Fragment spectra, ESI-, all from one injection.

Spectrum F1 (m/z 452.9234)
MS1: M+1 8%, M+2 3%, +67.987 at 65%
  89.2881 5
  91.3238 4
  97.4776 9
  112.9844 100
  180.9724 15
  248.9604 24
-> Likely inorganic or metal-containing ion. RT 790 s. CE 25.

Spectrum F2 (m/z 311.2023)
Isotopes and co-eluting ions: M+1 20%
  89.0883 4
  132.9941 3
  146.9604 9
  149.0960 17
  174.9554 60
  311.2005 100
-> Tentative composition C21H27O2-. RT 791 s. CE 25.

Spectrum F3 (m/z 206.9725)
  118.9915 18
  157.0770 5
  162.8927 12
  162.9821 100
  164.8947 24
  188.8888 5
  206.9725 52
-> Likely inorganic or metal-containing ion. RT 792 s. CE 25.

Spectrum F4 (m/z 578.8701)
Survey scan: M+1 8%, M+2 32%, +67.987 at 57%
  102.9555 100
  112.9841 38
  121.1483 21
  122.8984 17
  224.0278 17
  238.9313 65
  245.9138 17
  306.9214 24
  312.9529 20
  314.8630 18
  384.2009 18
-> Likely inorganic or metal-containing ion. RT 795 s. CE 25.

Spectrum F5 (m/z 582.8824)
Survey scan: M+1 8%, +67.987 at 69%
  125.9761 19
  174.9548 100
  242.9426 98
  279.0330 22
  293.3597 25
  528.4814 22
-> Likely inorganic or metal-containing ion. RT 795 s. CE 25.

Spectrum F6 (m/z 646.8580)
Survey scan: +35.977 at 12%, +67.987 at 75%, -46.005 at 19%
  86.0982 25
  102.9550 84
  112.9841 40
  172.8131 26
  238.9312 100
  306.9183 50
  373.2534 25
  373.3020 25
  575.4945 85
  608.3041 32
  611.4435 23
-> Likely inorganic or metal-containing ion. This scan alone may not settle the call. RT 795 s. CE 25.

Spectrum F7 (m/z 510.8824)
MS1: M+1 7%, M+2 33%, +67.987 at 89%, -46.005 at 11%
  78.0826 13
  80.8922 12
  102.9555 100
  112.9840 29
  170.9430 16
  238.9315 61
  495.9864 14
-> Likely inorganic or metal-containing ion. RT 796 s. CE 25.

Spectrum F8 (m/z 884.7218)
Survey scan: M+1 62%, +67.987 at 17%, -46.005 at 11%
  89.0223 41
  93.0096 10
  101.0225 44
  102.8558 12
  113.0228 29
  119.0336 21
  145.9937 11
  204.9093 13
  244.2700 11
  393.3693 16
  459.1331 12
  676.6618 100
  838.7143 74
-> Ion formula C51H98NO10-; adduct and structure open. RT 797 s. CE 25.

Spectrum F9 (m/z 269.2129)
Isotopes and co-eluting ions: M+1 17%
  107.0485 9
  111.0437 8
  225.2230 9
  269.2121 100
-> Tentative composition C16H29O3-. This scan alone may not settle the call. RT 797 s. CE 25.

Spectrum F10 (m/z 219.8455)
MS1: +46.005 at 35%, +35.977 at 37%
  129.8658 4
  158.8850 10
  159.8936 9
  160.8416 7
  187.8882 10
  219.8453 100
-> Likely inorganic or metal-containing ion. RT 797 s. CE 25.

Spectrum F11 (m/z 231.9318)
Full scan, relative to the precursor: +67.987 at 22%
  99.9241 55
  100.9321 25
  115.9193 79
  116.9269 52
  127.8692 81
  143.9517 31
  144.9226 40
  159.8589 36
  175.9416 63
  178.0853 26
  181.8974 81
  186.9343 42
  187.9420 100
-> Likely inorganic or metal-containing ion. RT 797 s. CE 25.

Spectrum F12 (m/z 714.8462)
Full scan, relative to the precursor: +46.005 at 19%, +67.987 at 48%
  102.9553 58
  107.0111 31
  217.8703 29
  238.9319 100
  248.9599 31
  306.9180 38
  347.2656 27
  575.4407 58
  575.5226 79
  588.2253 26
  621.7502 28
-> Reads as salt cluster ion (C10H10O20ClNa10-). This scan alone may not settle the call. RT 797 s. CE 25.

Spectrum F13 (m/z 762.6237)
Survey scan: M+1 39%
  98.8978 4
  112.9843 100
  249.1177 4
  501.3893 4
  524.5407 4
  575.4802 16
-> Ion formula C44H83F3NO5-; adduct and structure open. Another ion of the same compound would help confirm this. RT 799 s. CE 25.

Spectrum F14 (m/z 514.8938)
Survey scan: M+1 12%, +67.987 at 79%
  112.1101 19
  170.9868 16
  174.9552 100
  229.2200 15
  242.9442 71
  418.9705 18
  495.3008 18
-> Likely inorganic or metal-containing ion. This scan alone may not settle the call. RT 799 s. CE 25.

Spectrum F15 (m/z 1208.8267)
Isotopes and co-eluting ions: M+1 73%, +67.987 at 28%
  89.0225 64
  161.0446 79 "C6H9O5-"
  179.0551 68 "C6H11O6-"
  221.0662 71 "C8H13O7-"
  230.2130 75 "C13H28NO2-"
  457.2823 75 "C27H39NO5-•"
  466.1150 67 "C24H20NO9-"
  509.3485 58 "C29H49O7-"
  913.9354 67
  1162.8082 100
-> Likely formula C62H117NO18 ([M+HCOO]-, ion C63H118NO20-). RT 800 s. CE 25.
Candidates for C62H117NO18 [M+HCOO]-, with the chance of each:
  30% iGb3Cer d18:1/26:0, CCCCCCCCCCCCCC=CC(O)C(COC1OC(CO)C(OC2OC(CO)C(O)C(OC3OC(CO)C(O)C(O)C3O)C2O)C(O)C1O)NC(=O)CCCCCCCCCCCCCCCCCCCCCCCCC
  13% Gb3Cer d18:0/26:1, CCCCCCCCC=CCCCCCCCCCCCCCCCC(=O)NC(COC1OC(CO)C(OC2OC(CO)C(OC3OC(CO)C(O)C(O)C3O)C(O)C2O)C(O)C1O)C(O)CCCCCCCCCCCCCCC
  8% iGb3Cer d18:0/26:1, CCCCCCCCC=CCCCCCCCCCCCCCCCC(=O)NC(COC1OC(CO)C(OC2OC(CO)C(O)C(OC3OC(CO)C(O)C(O)C3O)C2O)C(O)C1O)C(O)CCCCCCCCCCCCCCC
  4% CCCCCCCCCCCCCC=CC(O)C(COC1OC(CO)C(OC2OC(CO)C(OC3OC(CO)C(O)C(O)C3O)C(O)C2O)C(O)C1O)NC(=O)CCCCCCCCCCCCCCCCCCCCCCCCC
  45% other

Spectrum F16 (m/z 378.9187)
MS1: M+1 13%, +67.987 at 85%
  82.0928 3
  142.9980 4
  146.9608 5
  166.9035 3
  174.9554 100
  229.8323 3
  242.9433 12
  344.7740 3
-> Likely inorganic or metal-containing ion. RT 802 s. CE 25.

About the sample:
Instrument: Thermo Q Exactive Orbitrap
Study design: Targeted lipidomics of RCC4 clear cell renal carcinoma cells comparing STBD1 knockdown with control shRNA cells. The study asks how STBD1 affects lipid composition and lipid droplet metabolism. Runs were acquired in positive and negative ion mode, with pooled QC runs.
Run type: pooled QC
Method: negative ion mode
Run details: material: Renal cancer cells (RCC4); sample source: Renal cancer cells (RCC4) Factor Value[Ion
Study: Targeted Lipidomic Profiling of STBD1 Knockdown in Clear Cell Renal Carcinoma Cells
